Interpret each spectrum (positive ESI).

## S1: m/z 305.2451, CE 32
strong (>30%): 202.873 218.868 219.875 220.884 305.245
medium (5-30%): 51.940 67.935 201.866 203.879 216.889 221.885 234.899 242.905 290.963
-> The ion is C18H34NaO2+. This ion alone may not settle the call. Some main peaks are unassigned, so the spectrum may be mixed. The spectrum may be mixed. Observed at 16.5 min.

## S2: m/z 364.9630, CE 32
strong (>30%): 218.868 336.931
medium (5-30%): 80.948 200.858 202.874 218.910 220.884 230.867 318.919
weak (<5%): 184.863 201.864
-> Likely inorganic or metal-containing ion. Observed at 16.5 min.

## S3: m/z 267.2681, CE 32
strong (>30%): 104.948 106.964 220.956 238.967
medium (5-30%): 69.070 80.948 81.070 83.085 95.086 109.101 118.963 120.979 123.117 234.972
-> Tentative composition C18H35O+. Some main peaks are unassigned, so the spectrum may be mixed. The spectrum may be mixed. Observed at 16.5 min.

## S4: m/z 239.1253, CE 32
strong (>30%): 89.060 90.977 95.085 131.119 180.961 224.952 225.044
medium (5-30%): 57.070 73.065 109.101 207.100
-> Likely metal adduct ion. This scan alone may not settle the call. The spectrum may be mixed. Observed at 16.5 min.

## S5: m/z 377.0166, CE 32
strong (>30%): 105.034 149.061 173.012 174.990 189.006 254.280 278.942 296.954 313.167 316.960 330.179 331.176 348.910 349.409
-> Likely inorganic or metal-containing ion. This scan alone may not settle the call. Observed at 16.5 min.

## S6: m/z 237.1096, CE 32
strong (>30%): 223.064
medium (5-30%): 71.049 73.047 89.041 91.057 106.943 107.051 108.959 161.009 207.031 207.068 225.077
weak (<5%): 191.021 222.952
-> Likely siloxane background ion. The spectrum may be mixed. Observed at 16.5 min.

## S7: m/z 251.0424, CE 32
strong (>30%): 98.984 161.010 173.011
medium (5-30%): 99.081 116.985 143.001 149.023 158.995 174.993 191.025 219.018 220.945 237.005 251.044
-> Likely metal adduct ion. The spectrum may be mixed. Observed at 16.5 min.

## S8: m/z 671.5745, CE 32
strong (>30%): 303.229 [C18H32NaO2+] 671.576 [precursor]
weak (<5%): 81.070 [C6H9+] 95.086 [C7H11+] 109.102 [C8H13+] 121.102 123.117 133.103 135.117 [C10H15+] 147.117 [C11H15+] 149.134 161.132 [C12H17+] 175.150 369.351 [C27H45+]
-> A weak lead: CE 18:2, C45H76O2, [M+Na]+. Observed at 16.5 min.

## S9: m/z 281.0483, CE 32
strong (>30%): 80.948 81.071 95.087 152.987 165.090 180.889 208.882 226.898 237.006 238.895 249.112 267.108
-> Likely inorganic or metal-containing ion. Observed at 16.5 min.

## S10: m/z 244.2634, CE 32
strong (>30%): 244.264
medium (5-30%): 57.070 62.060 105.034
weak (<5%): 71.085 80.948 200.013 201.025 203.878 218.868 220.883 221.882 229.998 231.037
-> C15H34NO+; most likely C15H33NO as [M+H]+. No structure assigned. Observed at 16.5 min.

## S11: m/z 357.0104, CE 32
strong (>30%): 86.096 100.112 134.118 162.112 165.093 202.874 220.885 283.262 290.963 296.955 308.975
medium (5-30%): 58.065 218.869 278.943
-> Likely inorganic or metal-containing ion. Observed at 16.6 min.

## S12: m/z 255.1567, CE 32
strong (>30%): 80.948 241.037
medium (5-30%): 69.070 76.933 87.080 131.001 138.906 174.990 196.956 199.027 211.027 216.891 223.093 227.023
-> Small ions: 87.080 C5H11O+, 69.070 C5H9+. The spectrum may be mixed. Observed at 16.6 min.

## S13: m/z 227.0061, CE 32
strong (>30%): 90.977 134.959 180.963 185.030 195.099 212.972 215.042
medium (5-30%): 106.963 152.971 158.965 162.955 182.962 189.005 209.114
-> Probably not a sample metabolite as such: nickel adduct ion, NiC6H12NO3Na+. The spectrum may be mixed. Observed at 16.6 min.

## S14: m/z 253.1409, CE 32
strong (>30%): 141.054 [C7H9O3+ (loss of C5H13NaO)] 197.117 [C11H17O3+ (loss of CH5NaO)] 253.142 [precursor]
medium (5-30%): 57.070 [C4H9+ (loss of C8H13NaO4)] 87.081 [C5H11O+ (loss of C7H11NaO3)] 95.085 [C7H11+ (loss of C5H11NaO4)] 98.984 163.007 175.007 179.108 [C11H15O2+ (loss of CH7NaO2)] 210.885 221.115 [C11H18NaO3+ (loss of CH4O)] 239.022 239.073
-> Tentative composition C12H22NaO4+. The spectrum may be mixed. Observed at 16.6 min.
Possible structures for C12H22O4 [M+Na]+ (probability): Dodecanedioic acid, O=C(O)CCCCCCCCCCC(=O)O, p=0.40 | none of these, p=0.60

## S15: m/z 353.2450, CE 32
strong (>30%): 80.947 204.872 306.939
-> The ion is C22H34NaO2+. This ion alone may not settle the call. Observed at 16.6 min.

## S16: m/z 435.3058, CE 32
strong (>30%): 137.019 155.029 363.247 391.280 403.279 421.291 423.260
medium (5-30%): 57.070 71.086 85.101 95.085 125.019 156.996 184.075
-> Precursor loses CH4O to 403.279. Small ions: 95.085 C7H11+, 85.101 C6H13+, 71.086 C5H11+, 57.070 C4H9+. Observed at 16.6 min.

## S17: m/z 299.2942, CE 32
strong (>30%): 299.295 [precursor]
medium (5-30%): 57.070 [C4H9+] 69.070 [C5H9+] 71.086 [C5H11+] 83.086 [C6H11+] 85.101 [C6H13+] 97.102 [C7H13+] 103.075 [C5H11O2+ (loss of C14H28)] 117.091 [C6H13O2+ (loss of C13H26)] 198.882 199.890 200.898 213.905 216.892
-> C19H39O2+; most likely C19H38O2 as [M+H]+. No structure assigned. Observed at 16.6 min.

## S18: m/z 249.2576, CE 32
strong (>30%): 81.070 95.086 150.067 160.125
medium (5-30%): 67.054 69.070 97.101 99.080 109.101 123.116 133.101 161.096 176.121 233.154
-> The ion is C18H33+. Observed at 16.6 min.

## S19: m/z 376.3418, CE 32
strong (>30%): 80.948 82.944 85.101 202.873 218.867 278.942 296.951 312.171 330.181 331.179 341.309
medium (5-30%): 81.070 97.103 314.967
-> Tentative composition C21H46NO4+. Some main peaks are unassigned, so the spectrum may be mixed. Observed at 16.6 min.

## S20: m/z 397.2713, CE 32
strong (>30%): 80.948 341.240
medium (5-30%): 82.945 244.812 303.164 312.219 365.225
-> The ion is C21H42KO4+. This ion alone may not settle the call. Some main peaks are unassigned, so the spectrum may be mixed. Observed at 16.6 min.

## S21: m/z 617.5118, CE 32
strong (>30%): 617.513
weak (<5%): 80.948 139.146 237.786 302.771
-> Likely inorganic or metal-containing ion. Observed at 16.6 min.

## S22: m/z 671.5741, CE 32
strong (>30%): 303.229 [C18H32NaO2+] 671.575 [precursor]
weak (<5%): 81.070 [C6H9+] 95.085 [C7H11+] 107.085 109.101 [C8H13+] 121.101 135.116 [C10H15+] 147.117 [C11H15+] 149.133 [C11H17+] 161.133 [C12H17+] 167.880 175.150 369.351
-> A weak lead: CE 18:2, C45H76O2, [M+Na]+. Observed at 16.6 min.

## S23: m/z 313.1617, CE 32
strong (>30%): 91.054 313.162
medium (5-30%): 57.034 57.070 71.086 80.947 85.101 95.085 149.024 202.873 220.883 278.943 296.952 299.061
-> Small ions: 95.085 C7H11+, 91.054 C7H7+, 85.101 C6H13+, 71.086 C5H11+, 57.070 C4H9+, 57.034 C3H5O+. Commonly read as 91.054 (benzyl or tropylium), though other structures fit. The spectrum may be mixed. Observed at 16.6 min.

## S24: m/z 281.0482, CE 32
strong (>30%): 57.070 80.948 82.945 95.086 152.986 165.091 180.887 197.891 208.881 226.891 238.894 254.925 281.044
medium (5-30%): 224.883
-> Likely inorganic or metal-containing ion. Observed at 16.6 min.

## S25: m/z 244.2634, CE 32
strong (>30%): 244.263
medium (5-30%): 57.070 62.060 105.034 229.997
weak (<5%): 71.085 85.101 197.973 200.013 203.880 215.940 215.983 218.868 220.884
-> C15H34NO+; most likely C15H33NO as [M+H]+. No structure assigned. Observed at 16.6 min.

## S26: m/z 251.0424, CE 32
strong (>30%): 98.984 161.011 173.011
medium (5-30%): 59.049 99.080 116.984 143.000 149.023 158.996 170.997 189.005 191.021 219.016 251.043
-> Likely metal adduct ion. The spectrum may be mixed. Observed at 16.6 min.

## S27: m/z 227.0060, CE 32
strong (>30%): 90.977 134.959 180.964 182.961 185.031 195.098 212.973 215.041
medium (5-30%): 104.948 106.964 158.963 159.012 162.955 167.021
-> Probably not a sample metabolite as such: nickel adduct ion, NiC6H12NO3Na+. The spectrum may be mixed. Observed at 16.6 min.

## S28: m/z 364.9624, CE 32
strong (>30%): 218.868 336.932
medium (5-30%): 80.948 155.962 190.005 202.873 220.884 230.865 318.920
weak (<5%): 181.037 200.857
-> Likely inorganic or metal-containing ion. The spectrum may be mixed. Observed at 16.6 min.

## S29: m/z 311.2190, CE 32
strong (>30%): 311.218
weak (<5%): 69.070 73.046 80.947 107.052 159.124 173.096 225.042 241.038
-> Probably not a sample metabolite as such: magnesium adduct ion, MgC18H32ONa+. Observed at 16.6 min.

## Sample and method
Organism: Homo sapiens
Mass spectrometer: Thermo Q Exactive HF-X Orbitrap
Preparation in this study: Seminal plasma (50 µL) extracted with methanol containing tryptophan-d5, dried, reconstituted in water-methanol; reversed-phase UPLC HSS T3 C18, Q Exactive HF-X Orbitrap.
Birth outcome: Not-live birth
Clinical group: normal semen quality
Material: seminal plasma
Sample: chromatography: Reversed phase; Acquity UPLC HSS T3 C18 (100 x 2.1mm, 1.8um); seminal quality: NSQ
Study: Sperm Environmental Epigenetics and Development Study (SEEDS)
